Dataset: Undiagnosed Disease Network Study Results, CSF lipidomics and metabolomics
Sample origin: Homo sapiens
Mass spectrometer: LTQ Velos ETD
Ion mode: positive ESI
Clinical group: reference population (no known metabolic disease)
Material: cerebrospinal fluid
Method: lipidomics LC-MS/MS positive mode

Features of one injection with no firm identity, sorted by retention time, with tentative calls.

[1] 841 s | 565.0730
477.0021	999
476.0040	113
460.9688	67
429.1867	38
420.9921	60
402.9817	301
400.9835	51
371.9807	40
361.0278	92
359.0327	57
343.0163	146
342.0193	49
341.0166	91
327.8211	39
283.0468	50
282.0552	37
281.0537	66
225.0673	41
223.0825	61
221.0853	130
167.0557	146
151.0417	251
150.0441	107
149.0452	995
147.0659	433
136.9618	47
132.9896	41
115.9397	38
Likely siloxane background ion. (p = 0.95)

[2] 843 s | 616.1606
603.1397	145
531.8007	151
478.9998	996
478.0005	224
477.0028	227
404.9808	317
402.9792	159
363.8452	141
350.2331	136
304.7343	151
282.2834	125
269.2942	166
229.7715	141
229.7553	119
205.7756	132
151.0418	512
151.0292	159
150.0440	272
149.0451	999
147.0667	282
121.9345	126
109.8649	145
Likely siloxane background ion. This scan alone may not settle the call. (p = 0.93)

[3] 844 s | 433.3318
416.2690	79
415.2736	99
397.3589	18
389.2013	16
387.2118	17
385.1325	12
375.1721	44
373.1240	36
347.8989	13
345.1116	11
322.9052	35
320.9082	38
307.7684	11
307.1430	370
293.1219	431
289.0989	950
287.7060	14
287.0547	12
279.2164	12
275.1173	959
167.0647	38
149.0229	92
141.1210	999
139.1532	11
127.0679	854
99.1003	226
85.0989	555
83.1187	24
Best ion formula, uncertain: C27H45O4+. This scan alone may not settle the call. Much of the strong signal is not assigned to this ion.

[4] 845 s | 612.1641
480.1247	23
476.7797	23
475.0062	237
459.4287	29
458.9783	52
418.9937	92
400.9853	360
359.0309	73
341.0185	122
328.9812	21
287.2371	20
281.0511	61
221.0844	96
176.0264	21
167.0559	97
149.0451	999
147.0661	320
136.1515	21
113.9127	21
Likely siloxane background ion. (p = 0.95)

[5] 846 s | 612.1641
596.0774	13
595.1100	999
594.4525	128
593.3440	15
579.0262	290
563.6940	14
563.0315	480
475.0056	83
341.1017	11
Likely siloxane background ion. This scan alone may not settle the call. (p = 0.93)

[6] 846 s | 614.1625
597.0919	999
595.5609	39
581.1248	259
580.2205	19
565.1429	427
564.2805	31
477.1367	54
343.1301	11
Likely siloxane background ion. This scan alone may not settle the call. (p = 0.93)

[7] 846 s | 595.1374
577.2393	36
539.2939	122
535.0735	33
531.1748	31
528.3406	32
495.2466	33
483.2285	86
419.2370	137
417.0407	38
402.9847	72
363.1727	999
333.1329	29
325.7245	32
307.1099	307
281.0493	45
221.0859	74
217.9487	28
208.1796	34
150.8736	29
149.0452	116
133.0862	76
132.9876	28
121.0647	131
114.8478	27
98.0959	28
Low-mass fragments fit 133.0862 C6H13O3+, 121.0647 C8H9O+.

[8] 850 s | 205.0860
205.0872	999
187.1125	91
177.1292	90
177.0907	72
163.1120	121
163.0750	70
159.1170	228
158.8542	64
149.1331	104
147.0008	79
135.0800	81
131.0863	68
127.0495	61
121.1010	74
Composition C12H13O3+; not identified further. This scan alone may not settle the call.

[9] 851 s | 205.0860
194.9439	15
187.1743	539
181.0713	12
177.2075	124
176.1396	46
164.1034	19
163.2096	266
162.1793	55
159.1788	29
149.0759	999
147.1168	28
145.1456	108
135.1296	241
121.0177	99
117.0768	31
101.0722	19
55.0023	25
Best ion formula, uncertain: C12H13O3+. This scan alone may not settle the call. Much of the strong signal is not assigned to this ion.

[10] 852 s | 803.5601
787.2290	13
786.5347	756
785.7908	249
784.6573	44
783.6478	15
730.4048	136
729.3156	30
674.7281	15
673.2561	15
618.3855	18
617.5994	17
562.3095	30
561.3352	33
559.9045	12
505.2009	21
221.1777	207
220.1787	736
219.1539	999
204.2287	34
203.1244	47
Best ion formula, uncertain: C48H73N4O6+. What was isolated is the M+2 isotope of that ion.

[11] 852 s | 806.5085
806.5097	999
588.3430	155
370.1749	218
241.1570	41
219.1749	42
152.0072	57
Tentatively CC(C)Cc1cc(Cn2c(=O)n(Cc3cc(CC(C)C)c(O)c(C(C)(C)C)c3)c(=O)n(Cc3cc(CC(C)C)c(O)c(C(C)(C)C)c3)c2=O)cc(C(C)(C)C)c1O or a related isomer (C48H69N3O6, [M+Na]+). Likely class: Benzene and substituted derivatives. (p = 0.51).
Assigned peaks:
- 152.0072 = C3H3N3NaO3+
- 219.1749 = C15H23O+
- 241.1570 = C15H22NaO+
- 370.1749 = C18H25N3NaO4+
- 806.5097 = C48H69N3NaO6+ (precursor)
Structure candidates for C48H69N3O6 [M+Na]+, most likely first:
- Irganox 3114, CC(C)(C)c1cc(Cn2c(=O)n(Cc3cc(C(C)(C)C)c(O)c(C(C)(C)C)c3)c(=O)n(Cc3cc(C(C)(C)C)c(O)c(C(C)(C)C)c3)c2=O)cc(C(C)(C)C)c1O: 30%
- CC(C)Cc1cc(Cn2c(=O)n(Cc3cc(CC(C)C)c(O)c(C(C)(C)C)c3)c(=O)n(Cc3cc(CC(C)C)c(O)c(C(C)(C)C)c3)c2=O)cc(C(C)(C)C)c1O: 3%
- none of these: 67%

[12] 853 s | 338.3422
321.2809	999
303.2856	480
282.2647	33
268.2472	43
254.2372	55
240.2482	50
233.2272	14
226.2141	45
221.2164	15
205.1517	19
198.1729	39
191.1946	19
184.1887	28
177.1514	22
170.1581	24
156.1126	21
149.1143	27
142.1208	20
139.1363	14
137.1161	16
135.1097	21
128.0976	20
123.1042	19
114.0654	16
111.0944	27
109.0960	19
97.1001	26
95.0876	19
Best ion formula, uncertain: C22H44NO+. This scan alone may not settle the call. Much of the strong signal is not assigned to this ion.

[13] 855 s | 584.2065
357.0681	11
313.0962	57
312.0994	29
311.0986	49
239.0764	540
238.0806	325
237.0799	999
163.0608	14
Candidate ion formulas, none certain: C29H34N3O8S+, score 0.19.

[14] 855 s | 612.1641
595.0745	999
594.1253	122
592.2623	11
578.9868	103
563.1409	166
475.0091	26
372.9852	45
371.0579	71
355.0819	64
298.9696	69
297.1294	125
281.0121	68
Likely siloxane background ion. This scan alone may not settle the call. (p = 0.93)

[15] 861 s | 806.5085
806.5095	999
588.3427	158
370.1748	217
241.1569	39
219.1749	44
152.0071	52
Tentatively CC(C)Cc1cc(Cn2c(=O)n(Cc3cc(CC(C)C)c(O)c(C(C)(C)C)c3)c(=O)n(Cc3cc(CC(C)C)c(O)c(C(C)(C)C)c3)c2=O)cc(C(C)(C)C)c1O or a related isomer (C48H69N3O6, [M+Na]+). Likely class: Benzene and substituted derivatives. (p = 0.51).
Assigned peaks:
- 152.0071 = C3H3N3NaO3+
- 219.1749 = C15H23O+
- 241.1569 = C15H22NaO+
- 370.1748 = C18H25N3NaO4+
- 806.5095 = C48H69N3NaO6+ (precursor)
Structure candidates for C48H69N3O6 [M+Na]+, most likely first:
- Irganox 3114, CC(C)(C)c1cc(Cn2c(=O)n(Cc3cc(C(C)(C)C)c(O)c(C(C)(C)C)c3)c(=O)n(Cc3cc(C(C)(C)C)c(O)c(C(C)(C)C)c3)c2=O)cc(C(C)(C)C)c1O: 30%
- CC(C)Cc1cc(Cn2c(=O)n(Cc3cc(CC(C)C)c(O)c(C(C)(C)C)c3)c(=O)n(Cc3cc(CC(C)C)c(O)c(C(C)(C)C)c3)c2=O)cc(C(C)(C)C)c1O: 3%
- none of these: 67%

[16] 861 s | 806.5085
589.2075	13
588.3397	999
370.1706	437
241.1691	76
Ion C48H69N3NaO6+, likely [M+Na]+ of C48H69N3O6; structure open. Likely class: Benzene and substituted derivatives. This scan alone may not settle the call. (p = 0.75).
Assigned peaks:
- 588.3397 = C33H47N3NaO5+
Structure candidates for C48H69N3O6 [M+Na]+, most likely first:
- Irganox 3114, CC(C)(C)c1cc(Cn2c(=O)n(Cc3cc(C(C)(C)C)c(O)c(C(C)(C)C)c3)c(=O)n(Cc3cc(C(C)(C)C)c(O)c(C(C)(C)C)c3)c2=O)cc(C(C)(C)C)c1O: 30%
- none of these: 70%

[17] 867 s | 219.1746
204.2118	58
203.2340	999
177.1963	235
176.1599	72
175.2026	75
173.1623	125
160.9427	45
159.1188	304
Best ion formula, uncertain: C15H23O+. This scan alone may not settle the call. Much of the strong signal is not assigned to this ion.

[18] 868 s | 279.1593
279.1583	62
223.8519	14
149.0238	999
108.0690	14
Ion C16H23O4+, likely [M+H]+ of C16H22O4; structure open. Likely class: Benzene and substituted derivatives. (p = 0.85).
Assigned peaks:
- 149.0238 = C8H5O3+
- 279.1583 = C16H23O4+ (precursor)
Structure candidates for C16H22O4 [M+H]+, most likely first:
- Dibutyl phthalate, CCCCOC(=O)c1ccccc1C(=O)OCCCC: 30%
- Diisobutyl phthalate, CC(C)COC(=O)c1ccccc1C(=O)OCC(C)C: 6%
- Octyl hydrogen phthalate, CCCCCCCCOC(=O)c1ccccc1C(=O)O: 6%
- none of these: 58%

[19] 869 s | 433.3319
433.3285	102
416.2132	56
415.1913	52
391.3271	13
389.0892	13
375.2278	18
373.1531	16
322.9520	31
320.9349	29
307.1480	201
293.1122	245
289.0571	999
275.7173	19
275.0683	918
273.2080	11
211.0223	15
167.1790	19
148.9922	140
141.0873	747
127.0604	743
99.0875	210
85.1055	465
Best ion formula, uncertain: C27H45O4+. This scan alone may not settle the call. Much of the strong signal is not assigned to this ion.
